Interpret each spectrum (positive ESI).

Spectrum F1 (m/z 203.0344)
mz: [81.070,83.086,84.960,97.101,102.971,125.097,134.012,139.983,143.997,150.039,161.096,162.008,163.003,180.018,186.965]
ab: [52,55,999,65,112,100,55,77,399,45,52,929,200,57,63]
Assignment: Reads as calcium adduct ion (CaC5H11N2O4+). (p = 0.66). Elutes at 1.2 min.

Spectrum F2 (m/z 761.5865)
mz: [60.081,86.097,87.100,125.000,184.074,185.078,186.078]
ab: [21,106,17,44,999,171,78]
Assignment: Probably PC 34:1, C42H82NO8P, as [M+H]+. The selected precursor is its M+1 isotope peak. (p = 0.79). Elutes at 6.4 min.

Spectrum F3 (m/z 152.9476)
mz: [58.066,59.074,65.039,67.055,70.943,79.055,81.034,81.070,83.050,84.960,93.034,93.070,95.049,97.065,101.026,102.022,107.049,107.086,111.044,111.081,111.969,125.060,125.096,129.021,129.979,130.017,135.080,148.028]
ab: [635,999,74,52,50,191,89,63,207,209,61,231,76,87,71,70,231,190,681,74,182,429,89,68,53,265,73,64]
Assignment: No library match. No formula scored well. Elutes at 2.0 min.

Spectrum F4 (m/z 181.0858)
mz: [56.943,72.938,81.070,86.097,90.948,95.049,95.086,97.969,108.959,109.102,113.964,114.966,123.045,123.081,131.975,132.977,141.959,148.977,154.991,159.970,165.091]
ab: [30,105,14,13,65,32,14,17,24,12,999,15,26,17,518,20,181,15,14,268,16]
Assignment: Likely inorganic or metal-containing ion. (p = 0.80). Elutes at 0.3 min.

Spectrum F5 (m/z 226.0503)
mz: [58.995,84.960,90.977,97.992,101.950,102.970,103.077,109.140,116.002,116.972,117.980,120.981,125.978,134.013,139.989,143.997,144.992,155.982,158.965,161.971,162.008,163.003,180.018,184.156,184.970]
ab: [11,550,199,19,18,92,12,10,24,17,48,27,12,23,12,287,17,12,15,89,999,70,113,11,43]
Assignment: Reads as calcium adduct ion (CaC7H12N3O3+). (p = 0.79). Elutes at 3.9 min.

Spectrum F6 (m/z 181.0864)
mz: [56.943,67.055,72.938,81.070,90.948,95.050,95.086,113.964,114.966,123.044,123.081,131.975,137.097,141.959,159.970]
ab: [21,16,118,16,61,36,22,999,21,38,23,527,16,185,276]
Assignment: Likely inorganic or metal-containing ion. (p = 0.80). Elutes at 1.9 min.

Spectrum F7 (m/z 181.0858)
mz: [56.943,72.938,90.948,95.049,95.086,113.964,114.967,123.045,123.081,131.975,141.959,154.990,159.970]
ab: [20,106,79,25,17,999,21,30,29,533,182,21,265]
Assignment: Likely inorganic or metal-containing ion. (p = 0.80). Elutes at 3.1 min.

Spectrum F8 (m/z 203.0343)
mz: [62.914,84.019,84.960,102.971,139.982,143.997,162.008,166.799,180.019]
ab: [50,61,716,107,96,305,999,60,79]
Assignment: Reads as calcium adduct ion (CaC5H11N2O4+). (p = 0.66). Elutes at 4.1 min.

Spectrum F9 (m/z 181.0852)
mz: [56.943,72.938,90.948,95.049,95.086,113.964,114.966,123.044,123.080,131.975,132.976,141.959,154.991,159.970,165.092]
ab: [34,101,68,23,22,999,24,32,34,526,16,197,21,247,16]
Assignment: Likely inorganic or metal-containing ion. (p = 0.80). Elutes at 2.5 min.

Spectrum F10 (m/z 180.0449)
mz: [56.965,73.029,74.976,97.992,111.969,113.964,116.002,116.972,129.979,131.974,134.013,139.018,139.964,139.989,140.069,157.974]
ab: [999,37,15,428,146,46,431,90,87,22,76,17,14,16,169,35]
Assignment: Reads as calcium adduct ion (CaC6H10N3O+). This scan alone may not settle the call. (p = 0.92). Elutes at 6.0 min.

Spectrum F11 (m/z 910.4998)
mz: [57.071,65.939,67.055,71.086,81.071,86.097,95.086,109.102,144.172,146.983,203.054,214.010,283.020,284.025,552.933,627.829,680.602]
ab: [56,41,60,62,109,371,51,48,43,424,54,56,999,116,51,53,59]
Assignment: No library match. No formula scored well. Elutes at 6.9 min.

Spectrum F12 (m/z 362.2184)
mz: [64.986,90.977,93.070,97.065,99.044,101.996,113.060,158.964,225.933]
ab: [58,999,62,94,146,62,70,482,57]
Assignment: Ion formula probably C17H32NO7+. This spectrum alone may not be enough to confirm it. Much of the strong signal is not assigned to this ion. Elutes at 5.3 min.

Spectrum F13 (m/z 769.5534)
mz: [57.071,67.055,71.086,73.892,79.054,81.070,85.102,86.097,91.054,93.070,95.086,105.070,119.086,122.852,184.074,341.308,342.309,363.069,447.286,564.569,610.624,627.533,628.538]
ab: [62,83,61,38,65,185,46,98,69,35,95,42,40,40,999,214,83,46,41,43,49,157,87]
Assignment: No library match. No formula scored well. Elutes at 6.1 min.

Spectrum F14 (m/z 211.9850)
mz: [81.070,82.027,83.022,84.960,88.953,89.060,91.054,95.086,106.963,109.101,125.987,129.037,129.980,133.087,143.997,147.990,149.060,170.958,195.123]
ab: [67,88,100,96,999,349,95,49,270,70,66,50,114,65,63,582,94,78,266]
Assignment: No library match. No formula scored well. Elutes at 3.2 min.

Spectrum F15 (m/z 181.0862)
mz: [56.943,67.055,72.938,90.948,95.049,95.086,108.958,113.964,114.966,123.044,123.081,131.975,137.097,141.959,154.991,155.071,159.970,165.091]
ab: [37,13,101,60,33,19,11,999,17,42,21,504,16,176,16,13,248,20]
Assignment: Likely inorganic or metal-containing ion. (p = 0.80). Elutes at 0.8 min.

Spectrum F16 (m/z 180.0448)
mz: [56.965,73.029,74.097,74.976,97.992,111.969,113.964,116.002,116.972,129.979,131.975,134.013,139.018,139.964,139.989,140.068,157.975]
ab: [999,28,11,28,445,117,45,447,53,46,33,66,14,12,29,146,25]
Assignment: Reads as calcium adduct ion (CaC6H10N3O+). (p = 0.94). Elutes at 5.5 min.

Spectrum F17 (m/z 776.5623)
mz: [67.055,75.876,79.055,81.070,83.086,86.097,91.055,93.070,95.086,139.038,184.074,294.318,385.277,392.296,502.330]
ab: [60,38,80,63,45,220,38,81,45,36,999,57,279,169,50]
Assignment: Ion formula probably C45H79NO7P+. (p = 0.85). Elutes at 6.8 min.
Peak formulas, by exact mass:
  m/z 502.330 C26H49NO6P+
  m/z 294.318 C20H40N+
  m/z 95.086 C7H11+
  m/z 93.070 C7H9+
  m/z 86.097 C5H12N+
  m/z 83.086 C6H11+
  m/z 81.070 C6H9+
  m/z 79.055 C6H7+
  m/z 67.055 C5H7+

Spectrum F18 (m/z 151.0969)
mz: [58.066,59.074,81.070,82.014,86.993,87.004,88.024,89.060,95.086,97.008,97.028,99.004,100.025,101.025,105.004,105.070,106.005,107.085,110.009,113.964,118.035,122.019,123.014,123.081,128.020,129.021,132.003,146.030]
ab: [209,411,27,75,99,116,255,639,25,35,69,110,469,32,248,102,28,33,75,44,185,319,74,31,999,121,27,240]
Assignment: The ion is C6H15O4+. Much of the strong signal is not assigned to this ion. Elutes at 3.0 min.

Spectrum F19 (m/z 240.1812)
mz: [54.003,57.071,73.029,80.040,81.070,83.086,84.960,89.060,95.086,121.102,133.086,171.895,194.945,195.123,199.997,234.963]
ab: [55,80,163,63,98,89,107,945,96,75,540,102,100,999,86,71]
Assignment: Likely 3,6,9,12-Tetraoxatetradecan-1-ol, CCOCCOCCOCCOCCO (C10H22O5, [M+NH4]+). (p = 0.71). Elutes at 2.7 min.
Candidates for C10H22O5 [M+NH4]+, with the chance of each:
  3,6,9,12-Tetraoxatetradecan-1-ol, CCOCCOCCOCCOCCO (0.71)
  something else (0.29)
Peak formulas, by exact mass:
  m/z 195.123 C8H19O5+ (loss of C2H7N)
  m/z 121.102 C9H13+ (loss of CH13NO5)
  m/z 95.086 C7H11+ (loss of C3H15NO5)
  m/z 89.060 C4H9O2+ (loss of C6H17NO3)
  m/z 83.086 C6H11+ (loss of C4H15NO5)
  m/z 81.070 C6H9+ (loss of C4H17NO5)
  m/z 73.029 C3H5O2+ (loss of C7H21NO3)
  m/z 57.071 C4H9+ (loss of C6H17NO5)

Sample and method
Sample metadata: blank or medium control
